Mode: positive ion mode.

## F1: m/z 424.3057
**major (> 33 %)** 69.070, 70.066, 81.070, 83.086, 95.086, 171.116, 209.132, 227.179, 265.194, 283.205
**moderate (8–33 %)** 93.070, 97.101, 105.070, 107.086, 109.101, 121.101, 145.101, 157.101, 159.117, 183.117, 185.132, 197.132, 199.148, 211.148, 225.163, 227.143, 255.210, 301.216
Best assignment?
By mass alone: 171.116 C13H15+, 159.117 C12H15+, 157.101 C12H13+, 145.101 C11H13+, 109.101 C8H13+, 107.086 C8H11+, 105.070 C8H9+, 97.101 C7H13+, 95.086 C7H11+, 93.070 C7H9+. Formula: undetermined. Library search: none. Retention time: 49.8 min.

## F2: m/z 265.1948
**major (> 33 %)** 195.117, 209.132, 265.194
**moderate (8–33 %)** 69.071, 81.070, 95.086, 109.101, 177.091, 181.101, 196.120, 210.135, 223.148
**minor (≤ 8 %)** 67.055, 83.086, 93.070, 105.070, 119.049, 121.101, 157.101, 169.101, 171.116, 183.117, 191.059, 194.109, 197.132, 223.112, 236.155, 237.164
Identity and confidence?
By mass alone: 171.116 C13H15+, 169.101 C13H13+, 157.101 C12H13+, 109.101 C8H13+, 105.070 C8H9+, 95.086 C7H11+. Formula: undetermined. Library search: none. Retention time: 49.8 min.

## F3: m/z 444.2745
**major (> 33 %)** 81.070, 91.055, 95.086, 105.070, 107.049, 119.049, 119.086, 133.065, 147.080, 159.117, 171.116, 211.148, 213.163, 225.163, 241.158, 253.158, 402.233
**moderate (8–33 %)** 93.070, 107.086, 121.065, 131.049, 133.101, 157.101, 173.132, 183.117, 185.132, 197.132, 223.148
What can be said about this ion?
By mass alone: 173.132 C13H17+, 171.116 C13H15+, 159.117 C12H15+, 157.101 C12H13+, 133.101 C10H13+, 121.065 C8H9O+, 119.086 C9H11+, 107.086 C8H11+, 107.049 C7H7O+, 105.070 C8H9+, 95.086 C7H11+, 93.070 C7H9+, 91.055 C7H7+. Formula: undetermined. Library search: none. Retention time: 49.8 min.

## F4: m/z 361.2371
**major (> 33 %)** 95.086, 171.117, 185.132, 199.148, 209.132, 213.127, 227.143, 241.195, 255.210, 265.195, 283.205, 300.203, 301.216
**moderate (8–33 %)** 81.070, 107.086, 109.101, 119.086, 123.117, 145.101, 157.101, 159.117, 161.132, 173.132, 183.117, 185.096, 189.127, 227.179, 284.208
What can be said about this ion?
By mass alone: 173.132 C13H17+, 171.117 C13H15+, 161.132 C12H17+, 159.117 C12H15+, 157.101 C12H13+, 145.101 C11H13+, 123.117 C9H15+, 119.086 C9H11+, 109.101 C8H13+, 107.086 C8H11+, 95.086 C7H11+. Formula: undetermined. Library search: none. Retention time: 49.8 min.

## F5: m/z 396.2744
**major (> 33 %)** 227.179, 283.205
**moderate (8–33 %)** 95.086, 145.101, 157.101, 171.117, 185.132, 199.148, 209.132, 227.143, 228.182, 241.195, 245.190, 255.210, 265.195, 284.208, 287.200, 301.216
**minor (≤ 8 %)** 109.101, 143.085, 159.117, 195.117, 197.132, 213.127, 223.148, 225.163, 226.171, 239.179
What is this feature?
By mass alone: 171.117 C13H15+, 159.117 C12H15+, 157.101 C12H13+, 145.101 C11H13+, 143.085 C11H11+, 109.101 C8H13+, 95.086 C7H11+. Formula: undetermined. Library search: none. Retention time: 49.8 min.

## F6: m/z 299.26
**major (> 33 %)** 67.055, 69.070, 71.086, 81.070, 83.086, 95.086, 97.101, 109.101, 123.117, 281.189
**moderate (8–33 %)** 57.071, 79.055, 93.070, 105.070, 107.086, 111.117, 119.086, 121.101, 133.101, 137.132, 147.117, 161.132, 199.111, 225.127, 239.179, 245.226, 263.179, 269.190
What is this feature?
By mass alone: 123.117 C9H15+, 111.117 C8H15+, 109.101 C8H13+, 97.101 C7H13+, 95.086 C7H11+, 93.070 C7H9+. Formula: undetermined. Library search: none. Retention time: 49.8 min.

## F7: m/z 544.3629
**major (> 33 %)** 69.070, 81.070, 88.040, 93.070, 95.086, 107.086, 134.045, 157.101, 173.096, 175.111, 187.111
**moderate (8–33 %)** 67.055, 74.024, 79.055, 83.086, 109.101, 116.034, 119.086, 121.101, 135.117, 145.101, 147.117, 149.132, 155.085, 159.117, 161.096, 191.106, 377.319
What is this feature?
By mass alone: 159.117 C12H15+, 157.101 C12H13+, 155.085 C12H11+, 149.132 C11H17+, 147.117 C11H15+, 145.101 C11H13+, 135.117 C10H15+, 119.086 C9H11+, 116.034 C4H6NO3+, 109.101 C8H13+, 107.086 C8H11+, 95.086 C7H11+, 93.070 C7H9+. Formula: undetermined. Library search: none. Retention time: 49.8 min.

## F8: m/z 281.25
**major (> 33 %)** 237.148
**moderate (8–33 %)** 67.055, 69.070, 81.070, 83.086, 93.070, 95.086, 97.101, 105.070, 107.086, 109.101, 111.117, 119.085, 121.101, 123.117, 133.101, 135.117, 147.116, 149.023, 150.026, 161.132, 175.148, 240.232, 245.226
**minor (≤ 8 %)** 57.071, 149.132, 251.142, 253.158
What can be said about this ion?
Formula: undetermined. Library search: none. Retention time: 49.9 min.

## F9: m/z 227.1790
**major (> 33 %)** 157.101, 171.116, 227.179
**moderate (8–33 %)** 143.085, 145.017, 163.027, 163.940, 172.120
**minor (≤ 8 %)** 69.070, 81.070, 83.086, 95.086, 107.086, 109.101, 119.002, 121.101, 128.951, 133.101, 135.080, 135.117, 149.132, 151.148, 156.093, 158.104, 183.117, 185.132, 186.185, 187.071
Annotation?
By mass alone: 171.116 C13H15+, 157.101 C12H13+, 143.085 C11H11+, 109.101 C8H13+, 107.086 C8H11+, 95.086 C7H11+. Formula: undetermined. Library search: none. Retention time: 49.9 min.

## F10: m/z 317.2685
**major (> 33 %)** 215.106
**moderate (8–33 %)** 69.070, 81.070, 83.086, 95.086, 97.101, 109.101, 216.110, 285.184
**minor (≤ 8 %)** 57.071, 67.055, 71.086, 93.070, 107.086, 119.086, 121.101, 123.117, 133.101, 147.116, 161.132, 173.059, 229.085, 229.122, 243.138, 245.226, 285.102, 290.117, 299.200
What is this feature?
By mass alone: 109.101 C8H13+, 107.086 C8H11+, 97.101 C7H13+, 95.086 C7H11+. Formula: undetermined. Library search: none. Retention time: 49.9 min.

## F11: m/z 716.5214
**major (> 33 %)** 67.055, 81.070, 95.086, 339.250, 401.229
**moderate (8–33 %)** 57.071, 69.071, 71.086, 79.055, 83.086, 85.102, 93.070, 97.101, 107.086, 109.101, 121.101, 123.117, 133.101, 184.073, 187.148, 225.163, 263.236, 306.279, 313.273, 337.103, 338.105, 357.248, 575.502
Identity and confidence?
By mass alone: 133.101 C10H13+, 123.117 C9H15+, 109.101 C8H13+, 107.086 C8H11+, 97.101 C7H13+, 95.086 C7H11+, 93.070 C7H9+, 85.102 C6H13+. Formula: undetermined. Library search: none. Retention time: 49.9 min.

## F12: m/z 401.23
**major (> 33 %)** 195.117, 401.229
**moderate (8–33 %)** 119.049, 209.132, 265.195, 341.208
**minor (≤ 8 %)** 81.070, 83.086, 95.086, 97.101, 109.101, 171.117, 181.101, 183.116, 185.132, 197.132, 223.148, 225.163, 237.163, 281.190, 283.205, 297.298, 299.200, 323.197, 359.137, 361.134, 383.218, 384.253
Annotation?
By mass alone: 95.086 C7H11+. Formula: undetermined. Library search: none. Retention time: 49.9 min.

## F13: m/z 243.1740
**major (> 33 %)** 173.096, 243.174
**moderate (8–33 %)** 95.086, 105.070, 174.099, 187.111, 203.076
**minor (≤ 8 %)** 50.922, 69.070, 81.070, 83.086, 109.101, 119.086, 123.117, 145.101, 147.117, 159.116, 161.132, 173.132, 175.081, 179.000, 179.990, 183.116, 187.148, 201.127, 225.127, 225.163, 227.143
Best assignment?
By mass alone: 119.086 C9H11+, 105.070 C8H9+, 95.086 C7H11+. Formula: undetermined. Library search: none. Retention time: 49.9 min.

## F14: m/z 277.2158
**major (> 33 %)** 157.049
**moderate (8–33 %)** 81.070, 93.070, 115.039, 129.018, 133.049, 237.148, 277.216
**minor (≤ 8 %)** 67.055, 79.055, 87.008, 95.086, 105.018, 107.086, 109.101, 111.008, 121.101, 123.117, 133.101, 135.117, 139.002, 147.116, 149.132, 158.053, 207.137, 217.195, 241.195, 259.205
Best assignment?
By mass alone: 149.132 C11H17+, 147.116 C11H15+, 135.117 C10H15+, 133.101 C10H13+, 107.086 C8H11+, 95.086 C7H11+, 93.070 C7H9+. Formula: undetermined. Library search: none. Retention time: 49.9 min.

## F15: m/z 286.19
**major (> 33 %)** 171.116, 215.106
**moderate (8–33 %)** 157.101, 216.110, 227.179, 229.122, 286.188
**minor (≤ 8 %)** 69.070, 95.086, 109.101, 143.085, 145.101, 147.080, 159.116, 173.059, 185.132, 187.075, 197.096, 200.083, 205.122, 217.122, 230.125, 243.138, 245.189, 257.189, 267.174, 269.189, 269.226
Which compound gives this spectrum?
Tentative composition C19H25O2+. What was isolated is the M+1 isotope of that ion. Retention time: 49.9 min.

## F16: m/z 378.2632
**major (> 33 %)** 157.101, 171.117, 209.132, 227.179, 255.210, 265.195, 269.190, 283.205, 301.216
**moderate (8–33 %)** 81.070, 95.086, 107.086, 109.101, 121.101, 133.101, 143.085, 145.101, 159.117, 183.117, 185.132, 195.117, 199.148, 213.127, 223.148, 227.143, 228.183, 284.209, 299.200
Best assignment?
By mass alone: 171.117 C13H15+, 159.117 C12H15+, 157.101 C12H13+, 145.101 C11H13+, 143.085 C11H11+, 133.101 C10H13+, 109.101 C8H13+, 107.086 C8H11+, 95.086 C7H11+. Formula: undetermined. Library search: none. Retention time: 49.9 min.

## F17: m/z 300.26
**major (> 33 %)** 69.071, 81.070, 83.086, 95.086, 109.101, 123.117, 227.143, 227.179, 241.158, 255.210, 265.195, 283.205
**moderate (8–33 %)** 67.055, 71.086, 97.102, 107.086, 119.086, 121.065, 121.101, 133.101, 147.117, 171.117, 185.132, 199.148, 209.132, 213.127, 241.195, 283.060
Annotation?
By mass alone: 97.102 C7H13+, 95.086 C7H11+. Formula: undetermined. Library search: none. Retention time: 49.9 min.

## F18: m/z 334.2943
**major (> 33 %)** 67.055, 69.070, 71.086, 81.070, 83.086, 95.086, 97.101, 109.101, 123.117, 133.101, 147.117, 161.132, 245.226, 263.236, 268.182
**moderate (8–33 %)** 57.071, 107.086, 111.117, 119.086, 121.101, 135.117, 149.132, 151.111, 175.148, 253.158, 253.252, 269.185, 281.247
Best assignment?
By mass alone: 133.101 C10H13+, 123.117 C9H15+, 119.086 C9H11+, 111.117 C8H15+, 109.101 C8H13+, 107.086 C8H11+, 97.101 C7H13+, 95.086 C7H11+. Formula: undetermined. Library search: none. Retention time: 49.9 min.

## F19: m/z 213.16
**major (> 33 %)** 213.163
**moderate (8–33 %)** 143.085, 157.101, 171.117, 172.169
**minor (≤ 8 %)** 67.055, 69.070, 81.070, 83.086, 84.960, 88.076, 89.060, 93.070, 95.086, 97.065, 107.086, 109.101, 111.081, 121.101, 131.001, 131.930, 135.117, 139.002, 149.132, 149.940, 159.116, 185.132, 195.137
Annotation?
By mass alone: 149.132 C11H17+, 135.117 C10H15+, 111.081 C7H11O+, 109.101 C8H13+, 107.086 C8H11+, 97.065 C6H9O+, 95.086 C7H11+, 93.070 C7H9+, 89.060 C4H9O2+, 88.076 C4H10NO+. Formula: undetermined. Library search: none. Retention time: 49.9 min.

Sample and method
Source: Aspergillus wentii
Mass spectrometer: Q Exactive
Study: FAC-MS A terreus
Tags: FAC-MS
